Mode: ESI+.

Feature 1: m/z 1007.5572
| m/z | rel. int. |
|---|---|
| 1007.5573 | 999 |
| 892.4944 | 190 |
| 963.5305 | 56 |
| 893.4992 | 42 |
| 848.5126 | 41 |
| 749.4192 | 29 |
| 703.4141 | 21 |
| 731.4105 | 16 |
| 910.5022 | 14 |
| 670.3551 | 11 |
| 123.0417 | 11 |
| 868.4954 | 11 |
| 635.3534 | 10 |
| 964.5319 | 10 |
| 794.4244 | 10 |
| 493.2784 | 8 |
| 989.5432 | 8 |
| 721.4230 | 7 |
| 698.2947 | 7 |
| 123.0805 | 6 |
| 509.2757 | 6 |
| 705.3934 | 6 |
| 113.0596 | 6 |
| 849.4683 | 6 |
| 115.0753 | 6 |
Tentatively CCC(=O)NC1C(=O)NC(Cc2ccccc2)C(=O)NC(CC(C)C)C(=O)NC(C(C)C)C(=O)N2CCCC2C(=O)NC(CC(C)C)C(=O)N(C)C(Cc2ccccc2)C(=O)N2CCCC2C(=O)OC1C or a related isomer (C53H76N8O10, [M+Na]+). This ion alone may not settle the call. Confidence 0.50. Elutes at 7.6 min.
Peak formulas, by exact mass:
- 1007.5573 C53H76N8NaO10+ precursor
- 989.5432 C53H74N8NaO9+ (loss of H2O)

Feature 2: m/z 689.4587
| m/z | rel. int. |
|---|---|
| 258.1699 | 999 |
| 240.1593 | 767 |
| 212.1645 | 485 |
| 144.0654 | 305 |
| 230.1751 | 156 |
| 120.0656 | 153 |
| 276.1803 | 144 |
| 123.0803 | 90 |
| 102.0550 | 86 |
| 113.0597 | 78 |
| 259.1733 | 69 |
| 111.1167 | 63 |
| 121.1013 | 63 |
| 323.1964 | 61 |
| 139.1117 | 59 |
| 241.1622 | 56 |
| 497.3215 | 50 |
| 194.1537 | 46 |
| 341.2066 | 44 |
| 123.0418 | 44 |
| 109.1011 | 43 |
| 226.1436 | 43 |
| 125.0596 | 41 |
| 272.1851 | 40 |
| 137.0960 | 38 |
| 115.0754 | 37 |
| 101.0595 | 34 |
By mass alone: 144.0654 C6H10NO3+, 121.1013 C9H13+, 120.0656 C4H10NO3+, 111.1167 C8H15+, 102.0550 C4H8NO2+. No confident formula. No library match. Elutes at 7.6 min.

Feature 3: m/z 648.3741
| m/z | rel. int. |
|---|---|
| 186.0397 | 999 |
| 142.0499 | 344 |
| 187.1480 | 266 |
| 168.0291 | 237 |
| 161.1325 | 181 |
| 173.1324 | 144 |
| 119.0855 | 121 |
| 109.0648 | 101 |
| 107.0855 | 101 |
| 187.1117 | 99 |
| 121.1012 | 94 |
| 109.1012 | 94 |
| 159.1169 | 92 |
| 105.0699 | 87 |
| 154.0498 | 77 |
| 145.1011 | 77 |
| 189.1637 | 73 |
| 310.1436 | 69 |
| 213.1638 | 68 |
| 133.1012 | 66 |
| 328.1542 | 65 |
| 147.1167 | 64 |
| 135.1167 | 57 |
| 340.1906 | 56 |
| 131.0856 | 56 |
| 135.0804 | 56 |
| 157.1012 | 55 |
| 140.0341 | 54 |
Likely formula C35H53NO10 ([M+H]+, ion C35H54NO10+). Confidence 0.81. Elutes at 7.6 min.
Peak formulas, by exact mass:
- 340.1906 C21H26NO3+
- 328.1542 C19H22NO4+
- 310.1436 C19H20NO3+
- 213.1638 C16H21+
- 189.1637 C14H21+
- 187.1480 C14H19+
- 187.1117 C13H15O+
- 186.0397 C7H8NO5+
- 173.1324 C13H17+
- 168.0291 C7H6NO4+
- 161.1325 C12H17+
- 159.1169 C12H15+
- 157.1012 C12H13+
- 154.0498 C7H8NO3+
- 147.1167 C11H15+
- 145.1011 C11H13+
- 142.0499 C6H8NO3+
- 140.0341 C6H6NO3+
- 135.1167 C10H15+
- 135.0804 C9H11O+
- 133.1012 C10H13+
- 131.0856 C10H11+
- 121.1012 C9H13+
- 119.0855 C9H11+
- 109.1012 C8H13+
- 109.0648 C7H9O+
- 107.0855 C8H11+
- 105.0699 C8H9+

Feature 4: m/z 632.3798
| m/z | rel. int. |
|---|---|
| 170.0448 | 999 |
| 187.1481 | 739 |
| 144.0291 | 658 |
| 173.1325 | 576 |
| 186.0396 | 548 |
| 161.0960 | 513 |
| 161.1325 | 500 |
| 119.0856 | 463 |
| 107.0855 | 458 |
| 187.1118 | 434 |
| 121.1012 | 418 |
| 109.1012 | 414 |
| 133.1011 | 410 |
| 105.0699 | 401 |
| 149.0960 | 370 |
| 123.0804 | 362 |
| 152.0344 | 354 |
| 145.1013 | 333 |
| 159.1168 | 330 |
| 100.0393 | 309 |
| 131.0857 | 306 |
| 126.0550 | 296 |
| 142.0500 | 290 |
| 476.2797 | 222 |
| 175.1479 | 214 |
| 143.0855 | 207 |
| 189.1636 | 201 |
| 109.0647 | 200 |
Likely formula C35H53NO9 ([M+H]+, ion C35H54NO9+). Confidence 0.77. Elutes at 7.6 min.
Peak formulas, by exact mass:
- 189.1636 C14H21+
- 187.1481 C14H19+
- 187.1118 C13H15O+
- 186.0396 C7H8NO5+
- 175.1479 C13H19+
- 173.1325 C13H17+
- 170.0448 C7H8NO4+
- 161.1325 C12H17+
- 161.0960 C11H13O+
- 159.1168 C12H15+
- 152.0344 C7H6NO3+
- 149.0960 C10H13O+
- 145.1013 C11H13+
- 144.0291 C5H6NO4+
- 143.0855 C11H11+
- 142.0500 C6H8NO3+
- 133.1011 C10H13+
- 131.0857 C10H11+
- 126.0550 C6H8NO2+
- 123.0804 C8H11O+
- 121.1012 C9H13+
- 119.0856 C9H11+
- 109.1012 C8H13+
- 109.0647 C7H9O+
- 107.0855 C8H11+
- 105.0699 C8H9+
- 100.0393 C4H6NO2+

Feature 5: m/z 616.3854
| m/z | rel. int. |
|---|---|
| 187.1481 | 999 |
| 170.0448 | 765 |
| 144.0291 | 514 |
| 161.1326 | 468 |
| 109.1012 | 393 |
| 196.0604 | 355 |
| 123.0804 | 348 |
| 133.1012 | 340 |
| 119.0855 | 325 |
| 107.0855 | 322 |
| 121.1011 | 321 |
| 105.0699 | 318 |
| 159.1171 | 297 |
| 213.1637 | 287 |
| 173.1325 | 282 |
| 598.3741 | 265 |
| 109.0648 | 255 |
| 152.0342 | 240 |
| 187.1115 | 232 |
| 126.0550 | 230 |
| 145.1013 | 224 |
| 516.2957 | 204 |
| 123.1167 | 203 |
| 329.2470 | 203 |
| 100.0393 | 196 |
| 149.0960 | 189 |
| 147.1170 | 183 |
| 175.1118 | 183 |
Losses from the precursor: H2O to 598.3741. Tentative formulas, best first: C35H54NO8+ (score 0.85, explains 100%). Top candidate: [M+H]+ of C35H53NO8. Assuming C35H54NO8+: peaks explained: 598.3741 C35H52NO7+, 516.2957 C29H42NO7+, 329.2470 C22H33O2+, 213.1637 C16H21+, 196.0604 C9H10NO4+, 187.1481 C14H19+, 187.1115 C13H15O+, 175.1118 C12H15O+, 173.1325 C13H17+, 170.0448 C7H8NO4+, 161.1326 C12H17+, 159.1171 C12H15+, 152.0342 C7H6NO3+, 149.0960 C10H13O+, 147.1170 C11H15+, 145.1013 C11H13+, 144.0291 C5H6NO4+, 133.1012 C10H13+, 126.0550 C6H8NO2+, 123.1167 C9H15+, 123.0804 C8H11O+, 121.1011 C9H13+, 119.0855 C9H11+, 109.1012 C8H13+, 109.0648 C7H9O+, 107.0855 C8H11+, 105.0699 C8H9+, 100.0393 C4H6NO2+. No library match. Elutes at 7.9 min.

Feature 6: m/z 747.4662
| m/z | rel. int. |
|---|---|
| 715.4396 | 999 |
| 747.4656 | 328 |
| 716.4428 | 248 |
Ion formula probably C40H68NaO11+. Confidence 0.54. Elutes at 8.0 min.
Peak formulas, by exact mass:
- 747.4656 C40H68NaO11+ precursor
- 715.4396 C39H64NaO10+ (loss of CH4O)

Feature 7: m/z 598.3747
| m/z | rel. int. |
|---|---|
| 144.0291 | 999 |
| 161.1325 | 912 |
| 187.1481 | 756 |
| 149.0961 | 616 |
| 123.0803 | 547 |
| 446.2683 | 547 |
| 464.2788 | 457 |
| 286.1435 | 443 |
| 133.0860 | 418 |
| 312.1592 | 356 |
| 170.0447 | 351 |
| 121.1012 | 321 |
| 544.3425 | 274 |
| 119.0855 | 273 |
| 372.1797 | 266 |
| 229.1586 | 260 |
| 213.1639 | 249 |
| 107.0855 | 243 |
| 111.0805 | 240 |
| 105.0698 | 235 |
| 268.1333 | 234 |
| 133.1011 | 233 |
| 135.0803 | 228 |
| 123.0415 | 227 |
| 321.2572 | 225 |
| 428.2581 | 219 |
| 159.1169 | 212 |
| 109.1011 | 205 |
Ion formula probably C35H52NO7+. Confidence 0.82. Elutes at 8.0 min.
Peak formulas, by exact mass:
- 544.3425 C35H46NO4+ (loss of 3 H2O)
- 464.2788 C29H38NO4+ (loss of C6H14O3)
- 446.2683 C26H38O6+•
- 372.1797 C21H26NO5+
- 321.2572 C24H33+
- 312.1592 C19H22NO3+
- 286.1435 C17H20NO3+
- 268.1333 C17H18NO2+
- 229.1586 C16H21O+
- 213.1639 C16H21+
- 187.1481 C14H19+
- 170.0447 C7H8NO4+
- 161.1325 C12H17+
- 159.1169 C12H15+
- 149.0961 C10H13O+
- 144.0291 C5H6NO4+
- 135.0803 C9H11O+
- 133.1011 C10H13+
- 123.0803 C8H11O+
- 121.1012 C9H13+
- 119.0855 C9H11+
- 111.0805 C7H11O+
- 109.1011 C8H13+
- 107.0855 C8H11+
- 105.0698 C8H9+

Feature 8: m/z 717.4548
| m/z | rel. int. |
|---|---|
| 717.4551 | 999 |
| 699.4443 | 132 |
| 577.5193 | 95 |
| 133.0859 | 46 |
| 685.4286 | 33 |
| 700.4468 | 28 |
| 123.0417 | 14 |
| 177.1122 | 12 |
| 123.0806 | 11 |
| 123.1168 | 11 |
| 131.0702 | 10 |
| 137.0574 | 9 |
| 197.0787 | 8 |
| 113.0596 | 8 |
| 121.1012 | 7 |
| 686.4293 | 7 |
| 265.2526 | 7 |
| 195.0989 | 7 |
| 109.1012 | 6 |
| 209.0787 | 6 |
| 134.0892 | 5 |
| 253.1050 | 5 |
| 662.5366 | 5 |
Likely formula C39H66O10 ([M+Na]+, ion C39H66NaO10+). This ion alone may not settle the call. Confidence 0.87. Elutes at 8.2 min.
Peak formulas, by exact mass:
- 717.4551 C39H66NaO10+ precursor
- 699.4443 C39H64NaO9+ (loss of H2O)
- 685.4286 C38H62NaO9+ (loss of CH4O)
- 265.2526 C18H33O+
- 209.0787 C9H14NaO4+
- 197.0787 C8H14NaO4+
- 195.0989 C9H16NaO3+
- 137.0574 C6H10NaO2+
- 131.0702 C6H11O3+
- 123.1168 C9H15+
- 123.0806 C8H11O+
- 123.0417 C5H8NaO2+
- 121.1012 C9H13+
- 113.0596 C6H9O2+
- 109.1012 C8H13+

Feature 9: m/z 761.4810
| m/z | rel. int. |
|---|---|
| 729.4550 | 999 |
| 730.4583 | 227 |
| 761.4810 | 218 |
Likely formula C41H70O11 ([M+Na]+, ion C41H70NaO11+). Confidence 0.99. Elutes at 8.2 min.
Structure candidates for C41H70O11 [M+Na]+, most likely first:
- COC1CC(CC2CCC(C)C(C(C)C(=O)O)O2)OC2(OC(C)(C3CCC(C)(C4OC(C5OC(CO)(OC)C(C)CC5C)CC4C)O3)CC2C)C1C, p=0.06
- COC1CC(CC(O)CCC(C)C=C(C)C(=O)O)OC2(OC(C)(C3CCC(C)(C4OC(C5OC(OC)(OC)C(C)CC5C)CC4C)O3)CC2C)C1C, p=0.04
- COC(=O)C(C)C1OC(CC2CC(OC)C(C)C3(O2)OC(C)(C2CCC(C)(C4OC(C5OC(O)(CO)C(C)CC5C)CC4C)O2)CC3C)CCC1C (in silico), p=0.03
- none of these, p=0.87
Peak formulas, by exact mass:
- 761.4810 C41H70NaO11+ precursor
- 729.4550 C40H66NaO10+ (loss of CH4O)

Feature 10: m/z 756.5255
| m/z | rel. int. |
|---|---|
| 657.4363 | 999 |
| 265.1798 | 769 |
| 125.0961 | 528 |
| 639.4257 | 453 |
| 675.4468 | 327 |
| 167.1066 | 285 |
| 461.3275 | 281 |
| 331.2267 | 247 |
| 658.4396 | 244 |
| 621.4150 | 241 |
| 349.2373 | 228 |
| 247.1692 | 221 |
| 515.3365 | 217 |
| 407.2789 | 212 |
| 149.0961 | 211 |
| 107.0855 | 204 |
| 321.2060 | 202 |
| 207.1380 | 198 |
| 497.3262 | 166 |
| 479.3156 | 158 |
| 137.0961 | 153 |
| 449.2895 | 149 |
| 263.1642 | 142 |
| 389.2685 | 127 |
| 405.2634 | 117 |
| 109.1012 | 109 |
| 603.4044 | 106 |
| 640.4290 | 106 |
Tentatively COCC1(O)OC(C2CC(C)C(C3(C)CCC(C4(C)CC(C)C5(OC(CC6CCC(C)C(C(C)C(=O)O)O6)CC(OC)C5C)O4)O3)O2)C(C)CC1C or a related isomer (C41H70O11, [M+NH4]+). Confidence 0.51. Elutes at 8.2 min.
Peak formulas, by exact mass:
- 675.4468 C39H63O9+ (loss of C2H11NO2)
- 657.4363 C39H61O8+ (loss of C2H13NO3)
- 639.4257 C39H59O7+ (loss of C2H15NO4)
- 461.3275 C28H45O5+
- 449.2895 C26H41O6+
- 407.2789 C24H39O5+
- 405.2634 C24H37O5+
- 389.2685 C24H37O4+
- 349.2373 C21H33O4+
- 331.2267 C21H31O3+
- 321.2060 C19H29O4+
- 265.1798 C16H25O3+
- 263.1642 C16H23O3+
- 247.1692 C16H23O2+
- 207.1380 C13H19O2+
- 167.1066 C10H15O2+
- 149.0961 C10H13O+
- 137.0961 C9H13O+
- 125.0961 C8H13O+
- 109.1012 C8H13+
- 107.0855 C8H11+

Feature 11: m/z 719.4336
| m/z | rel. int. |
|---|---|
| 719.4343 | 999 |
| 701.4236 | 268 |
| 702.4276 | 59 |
Ion formula probably C38H64NaO11+. Confidence 0.66. Elutes at 8.7 min.
Peak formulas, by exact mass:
- 719.4343 C38H64NaO11+ precursor
- 701.4236 C38H62NaO10+ (loss of H2O)

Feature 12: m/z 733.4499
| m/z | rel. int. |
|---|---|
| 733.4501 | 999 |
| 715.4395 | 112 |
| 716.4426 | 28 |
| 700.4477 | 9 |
Likely formula C39H66O11 ([M+Na]+, ion C39H66NaO11+). This scan alone may not settle the call. Confidence 0.70. Elutes at 8.7 min.
Peak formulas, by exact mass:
- 733.4501 C39H66NaO11+ precursor
- 715.4395 C39H64NaO10+ (loss of H2O)

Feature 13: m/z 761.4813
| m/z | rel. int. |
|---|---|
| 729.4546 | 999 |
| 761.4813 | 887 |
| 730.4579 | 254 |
Ion formula probably C41H70NaO11+. This scan alone may not settle the call. Confidence 0.88. Elutes at 8.8 min.
Peak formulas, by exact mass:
- 761.4813 C41H70NaO11+ precursor
- 729.4546 C40H66NaO10+ (loss of CH4O)

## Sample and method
Organism or sample type: Streptomyces sp.
Mass spectrometer: Q Exactive
Preparation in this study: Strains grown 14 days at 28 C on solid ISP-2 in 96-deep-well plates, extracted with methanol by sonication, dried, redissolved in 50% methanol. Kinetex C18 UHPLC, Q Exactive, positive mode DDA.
Time: 14 days
Method: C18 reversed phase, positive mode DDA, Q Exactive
Extract: methanol
Medium: ISP-2 agar
Material: culture extract
Project: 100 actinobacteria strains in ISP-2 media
